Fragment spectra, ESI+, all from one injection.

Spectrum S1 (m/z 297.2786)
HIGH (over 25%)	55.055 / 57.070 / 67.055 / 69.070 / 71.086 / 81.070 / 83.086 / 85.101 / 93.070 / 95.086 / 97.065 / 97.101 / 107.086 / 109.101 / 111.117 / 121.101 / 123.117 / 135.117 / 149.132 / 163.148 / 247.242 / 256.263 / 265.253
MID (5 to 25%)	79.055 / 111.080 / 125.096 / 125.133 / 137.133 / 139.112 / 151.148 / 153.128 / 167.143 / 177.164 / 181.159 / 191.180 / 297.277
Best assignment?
A weak lead: FA 18:1 methyl ester, C19H36O2, [M+H]+. Eluted at 6.5 min.
Fragment ions: 55.055: C4H7+; 57.070: C4H9+; 67.055: C5H7+; 69.070: C5H9+; 71.086: C5H11+; 79.055: C6H7+; 81.070: C6H9+; 83.086: C6H11+; 85.101: C6H13+; 93.070: C7H9+; 95.086: C7H11+; 97.065: C6H9O+; 97.101: C7H13+; 107.086: C8H11+; 109.101: C8H13+; 111.080: C7H11O+; 111.117: C8H15+; 121.101: C9H13+; 123.117: C9H15+; 125.096: C8H13O+; 125.133: C9H17+; 135.117: C10H15+; 137.133: C10H17+; 139.112: C9H15O+; 149.132: C11H17+; 151.148: C11H19+; 153.128: C10H17O+; 163.148: C12H19+; 167.143: C11H19O+; 181.159: C12H21O+; 247.242: C18H31+ (loss of CH6O2); 265.253: C18H33O+ (loss of CH4O); 297.277: C19H37O2+ (precursor)

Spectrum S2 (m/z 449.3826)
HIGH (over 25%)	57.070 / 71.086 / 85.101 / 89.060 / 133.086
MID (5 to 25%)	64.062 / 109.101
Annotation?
[M+H]+ of C25H52O6; a weak lead is CCCCCCCCCCCCCCCOCCOCCOCCOCCOCCO or something close to it. Likely class: Organooxygen compounds. Eluted at 6.8 min.
Fragment ions: 57.070: C4H9+; 71.086: C5H11+; 85.101: C6H13+; 109.101: C8H13+
Candidates for C25H52O6 [M+H]+, with the chance of each: CCCCCCCCCCCCCCCOCCOCCOCCOCCOCCO, p=0.60; none of these, p=0.40

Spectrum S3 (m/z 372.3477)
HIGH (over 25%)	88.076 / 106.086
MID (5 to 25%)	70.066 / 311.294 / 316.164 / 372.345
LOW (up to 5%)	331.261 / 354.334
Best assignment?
Likely N,N-bis(2-hydroxyethyl)octadecanamide, CCCCCCCCCCCCCCCCCC(=O)N(CCO)CCO or a close isomer (C22H45NO3, [M+H]+). Likely class: Fatty Acyls. Eluted at 6.5 min.
Fragment ions: 70.066: C4H8N+; 88.076: C4H10NO+; 106.086: C4H12NO2+; 311.294: C20H39O2+ (loss of C2H7NO); 372.345: C22H46NO3+ (precursor)
Candidates for C22H45NO3 [M+H]+, with the chance of each: N,N-bis(2-hydroxyethyl)octadecanamide, CCCCCCCCCCCCCCCCCC(=O)N(CCO)CCO, p=0.76; none of these, p=0.24

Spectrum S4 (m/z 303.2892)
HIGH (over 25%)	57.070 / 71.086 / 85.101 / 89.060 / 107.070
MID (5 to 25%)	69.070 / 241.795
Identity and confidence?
[M+H]+ of C18H38O3; a weak lead is 2-(2-tetradecoxyethoxy)ethanol, CCCCCCCCCCCCCCOCCOCCO or something close to it. Likely class: Organooxygen compounds. Eluted at 6.5 min.
Fragment ions: 57.070: C4H9+; 69.070: C5H9+; 71.086: C5H11+; 85.101: C6H13+; 107.070: C4H11O3+
Candidates for C18H38O3 [M+H]+, with the chance of each: 2-(2-tetradecoxyethoxy)ethanol, CCCCCCCCCCCCCCOCCOCCO, p=0.57; none of these, p=0.43

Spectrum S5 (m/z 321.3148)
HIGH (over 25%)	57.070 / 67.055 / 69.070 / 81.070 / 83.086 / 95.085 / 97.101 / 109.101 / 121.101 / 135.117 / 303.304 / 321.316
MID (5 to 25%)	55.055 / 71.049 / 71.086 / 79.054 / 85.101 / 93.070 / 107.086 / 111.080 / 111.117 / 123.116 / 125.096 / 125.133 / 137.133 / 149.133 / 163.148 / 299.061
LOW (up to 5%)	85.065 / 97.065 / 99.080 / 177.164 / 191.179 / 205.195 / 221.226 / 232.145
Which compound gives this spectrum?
Ion C22H41O+, likely [M+H-H2O]+ of C22H42O2; structure open. Likely class: Fatty Acyls. Eluted at 6.7 min.
Fragment ions: 55.055: C4H7+; 57.070: C4H9+; 67.055: C5H7+; 69.070: C5H9+; 71.049: C4H7O+; 71.086: C5H11+; 79.054: C6H7+; 81.070: C6H9+; 83.086: C6H11+; 85.065: C5H9O+; 85.101: C6H13+; 93.070: C7H9+; 95.085: C7H11+; 97.065: C6H9O+; 97.101: C7H13+; 99.080: C6H11O+; 107.086: C8H11+; 109.101: C8H13+; 111.080: C7H11O+; 111.117: C8H15+; 121.101: C9H13+; 123.116: C9H15+; 125.096: C8H13O+; 125.133: C9H17+; 135.117: C10H15+; 137.133: C10H17+; 149.133: C11H17+; 163.148: C12H19+; 177.164: C13H21+; 191.179: C14H23+; 205.195: C15H25+; 221.226: C16H29+; 303.304: C22H39+ (loss of H2O); 321.316: C22H41O+ (precursor)

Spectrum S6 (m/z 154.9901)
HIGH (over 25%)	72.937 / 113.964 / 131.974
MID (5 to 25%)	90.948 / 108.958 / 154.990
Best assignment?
Likely inorganic or metal-containing ion. Eluted at 6.6 min.

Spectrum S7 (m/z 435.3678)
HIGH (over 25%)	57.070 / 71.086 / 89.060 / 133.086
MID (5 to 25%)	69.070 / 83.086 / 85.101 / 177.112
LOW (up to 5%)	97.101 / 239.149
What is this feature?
[M+H]+ of C24H50O6; a weak lead is CCCCCCCCCCCCCCOCCOCCOCCOCCOCCO or something close to it. Likely class: Organooxygen compounds. Eluted at 6.5 min.
Fragment ions: 57.070: C4H9+; 69.070: C5H9+; 71.086: C5H11+; 83.086: C6H11+; 85.101: C6H13+; 97.101: C7H13+; 239.149: C10H23O6+
Candidates for C24H50O6 [M+H]+, with the chance of each: CCCCCCCCCCCCCCOCCOCCOCCOCCOCCO, p=0.54; none of these, p=0.46

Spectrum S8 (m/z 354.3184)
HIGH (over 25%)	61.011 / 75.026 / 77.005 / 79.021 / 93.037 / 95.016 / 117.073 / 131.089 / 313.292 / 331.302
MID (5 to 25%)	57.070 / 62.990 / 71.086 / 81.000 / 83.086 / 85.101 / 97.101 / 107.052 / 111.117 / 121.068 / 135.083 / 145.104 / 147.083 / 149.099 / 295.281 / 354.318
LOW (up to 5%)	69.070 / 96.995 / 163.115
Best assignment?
Low-mass fragments fit 111.117 C8H15+, 97.101 C7H13+, 85.101 C6H13+, 83.086 C6H11+, 71.086 C5H11+, 57.070 C4H9+. Eluted at 6.8 min.

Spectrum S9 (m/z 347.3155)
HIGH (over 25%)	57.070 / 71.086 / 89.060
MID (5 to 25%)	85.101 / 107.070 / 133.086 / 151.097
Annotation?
Likely 2-[2-(2-tetradecoxyethoxy)ethoxy]ethanol, CCCCCCCCCCCCCCOCCOCCOCCO or a close isomer (C20H42O4, [M+H]+). Likely class: Organooxygen compounds. Eluted at 6.5 min.
Fragment ions: 57.070: C4H9+; 71.086: C5H11+; 85.101: C6H13+; 107.070: C4H11O3+; 151.097: C6H15O4+
Candidates for C20H42O4 [M+H]+, with the chance of each: 2-[2-(2-tetradecoxyethoxy)ethoxy]ethanol, CCCCCCCCCCCCCCOCCOCCOCCO, p=0.71; none of these, p=0.29

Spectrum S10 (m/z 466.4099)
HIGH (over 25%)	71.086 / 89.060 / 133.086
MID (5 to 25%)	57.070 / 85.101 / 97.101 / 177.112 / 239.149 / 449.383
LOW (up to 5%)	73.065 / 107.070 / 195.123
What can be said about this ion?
[M+NH4]+ of C25H52O6; a weak lead is CCCCCCCCCCCCCCCOCCOCCOCCOCCOCCO or something close to it. Likely class: Organooxygen compounds. Eluted at 6.7 min.
Fragment ions: 57.070: C4H9+; 71.086: C5H11+; 73.065: C4H9O+; 85.101: C6H13+; 97.101: C7H13+; 107.070: C4H11O3+; 195.123: C8H19O5+; 239.149: C10H23O6+; 449.383: C25H53O6+ (loss of NH3)
Candidates for C25H52O6 [M+NH4]+, with the chance of each: CCCCCCCCCCCCCCCOCCOCCOCCOCCOCCO, p=0.55; none of these, p=0.45

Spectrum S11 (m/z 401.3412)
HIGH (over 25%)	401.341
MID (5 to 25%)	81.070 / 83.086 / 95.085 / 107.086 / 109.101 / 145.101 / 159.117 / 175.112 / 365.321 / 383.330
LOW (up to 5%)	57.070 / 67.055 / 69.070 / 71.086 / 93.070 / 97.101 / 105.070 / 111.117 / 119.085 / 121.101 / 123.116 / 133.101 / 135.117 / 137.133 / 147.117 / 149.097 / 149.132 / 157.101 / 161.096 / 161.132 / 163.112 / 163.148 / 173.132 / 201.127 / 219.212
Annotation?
Likely 7-Oxocholesterol, CC(C)CCCC(C)C1CCC2C3C(=O)C=C4CC(O)CCC4(C)C3CCC12C or a close isomer (C27H44O2, [M+H]+). Likely class: Steroids and steroid derivatives. Eluted at 7.1 min.
Fragment ions: 57.070: C4H9+; 67.055: C5H7+; 69.070: C5H9+; 71.086: C5H11+; 81.070: C6H9+; 83.086: C6H11+; 93.070: C7H9+; 95.085: C7H11+; 97.101: C7H13+; 105.070: C8H9+; 107.086: C8H11+; 109.101: C8H13+; 111.117: C8H15+; 119.085: C9H11+; 121.101: C9H13+; 123.116: C9H15+; 133.101: C10H13+; 135.117: C10H15+; 137.133: C10H17+; 145.101: C11H13+; 147.117: C11H15+; 149.097: C10H13O+; 149.132: C11H17+; 157.101: C12H13+; 159.117: C12H15+; 161.096: C11H13O+; 161.132: C12H17+; 163.112: C11H15O+; 163.148: C12H19+; 173.132: C13H17+; 175.112: C12H15O+; 201.127: C14H17O+; 365.321: C27H41+ (loss of 2 H2O); 383.330: C27H43O+ (loss of H2O); 401.341: C27H45O2+ (precursor)
Candidates for C27H44O2 [M+H]+, with the chance of each: 7-Oxocholesterol, CC(C)CCCC(C)C1CCC2C3C(=O)C=C4CC(O)CCC4(C)C3CCC12C, p=0.35; CC(C)CCCC(C)C1CCC2C3C(=O)C4OC45CCCCC5(C)C3CCC12C, p=0.06; CC(C)CCCC(C)C1CCC2C3C(C=O)=C4CC(O)CCC4(C)C3CCC12C, p=0.04; CC(C)CCCC(C)C1CCC2C3C(=O)C=C4CCCC(O)C4(C)C3CCC12C, p=0.04; CC(C)CCCC(C)C1CCC2C3=C(CCC21C)C1(C)CCC(O)CC1C(=O)C3 (in silico), p=0.03; none of these, p=0.48

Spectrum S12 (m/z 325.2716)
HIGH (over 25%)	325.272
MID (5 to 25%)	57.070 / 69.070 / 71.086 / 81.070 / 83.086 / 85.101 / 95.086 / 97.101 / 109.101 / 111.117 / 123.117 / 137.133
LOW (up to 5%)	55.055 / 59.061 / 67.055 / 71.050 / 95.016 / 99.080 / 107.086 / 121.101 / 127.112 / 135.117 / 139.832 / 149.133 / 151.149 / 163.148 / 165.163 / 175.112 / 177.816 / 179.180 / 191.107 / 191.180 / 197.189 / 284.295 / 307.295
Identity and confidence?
Ion C18H38NaO3+, likely [M+Na]+ of C18H38O3; structure open. Another ion of the same compound would help confirm this. Eluted at 6.5 min.
Fragment ions: 55.055: C4H7+; 57.070: C4H9+; 67.055: C5H7+; 69.070: C5H9+; 71.050: C4H7O+; 71.086: C5H11+; 81.070: C6H9+; 83.086: C6H11+; 85.101: C6H13+; 95.086: C7H11+; 97.101: C7H13+; 99.080: C6H11O+; 107.086: C8H11+; 109.101: C8H13+; 111.117: C8H15+; 121.101: C9H13+; 123.117: C9H15+; 127.112: C8H15O+; 135.117: C10H15+; 137.133: C10H17+; 149.133: C11H17+; 151.149: C11H19+; 163.148: C12H19+; 165.163: C12H21+; 197.189: C13H25O+; 325.272: C18H38NaO3+ (precursor)

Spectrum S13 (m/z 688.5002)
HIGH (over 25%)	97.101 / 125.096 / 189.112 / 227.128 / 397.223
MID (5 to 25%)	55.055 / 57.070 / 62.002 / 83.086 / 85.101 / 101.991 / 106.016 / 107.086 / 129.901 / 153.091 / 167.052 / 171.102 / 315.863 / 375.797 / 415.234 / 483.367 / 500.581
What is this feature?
Tentative composition C37H70NO10+. Eluted at 7.1 min.
Fragment ions: 55.055: C4H7+; 57.070: C4H9+; 83.086: C6H11+; 85.101: C6H13+; 97.101: C7H13+; 107.086: C8H11+; 125.096: C8H13O+; 153.091: C9H13O2+; 171.102: C9H15O3+; 189.112: C9H17O4+; 227.128: C12H19O4+; 483.367: C28H51O6+

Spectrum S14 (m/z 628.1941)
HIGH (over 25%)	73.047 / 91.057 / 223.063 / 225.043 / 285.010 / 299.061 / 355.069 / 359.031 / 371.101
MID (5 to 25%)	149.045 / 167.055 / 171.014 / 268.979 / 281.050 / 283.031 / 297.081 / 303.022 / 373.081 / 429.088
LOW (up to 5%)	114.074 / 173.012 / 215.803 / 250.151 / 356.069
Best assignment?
Likely siloxane background ion. Eluted at 7.1 min.

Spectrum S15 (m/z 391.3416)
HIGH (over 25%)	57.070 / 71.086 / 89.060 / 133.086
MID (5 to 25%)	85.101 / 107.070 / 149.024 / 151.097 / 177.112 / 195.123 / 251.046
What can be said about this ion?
[M+H]+ of C22H46O5; a weak lead is 2-[2-[2-(2-tetradecoxyethoxy)ethoxy]ethoxy]ethanol, CCCCCCCCCCCCCCOCCOCCOCCOCCO or something close to it. Likely class: Organooxygen compounds. Eluted at 6.5 min.
Fragment ions: 57.070: C4H9+; 71.086: C5H11+; 85.101: C6H13+; 107.070: C4H11O3+; 151.097: C6H15O4+; 195.123: C8H19O5+
Candidates for C22H46O5 [M+H]+, with the chance of each: 2-[2-[2-(2-tetradecoxyethoxy)ethoxy]ethoxy]ethanol, CCCCCCCCCCCCCCOCCOCCOCCOCCO, p=0.65; none of these, p=0.35

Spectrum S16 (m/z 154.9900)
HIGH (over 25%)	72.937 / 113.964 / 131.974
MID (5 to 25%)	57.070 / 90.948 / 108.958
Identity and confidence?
Likely inorganic or metal-containing ion. Eluted at 7.0 min.

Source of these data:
Instrument: Q Exactive
Run type: blank
Project: Bacteriophage
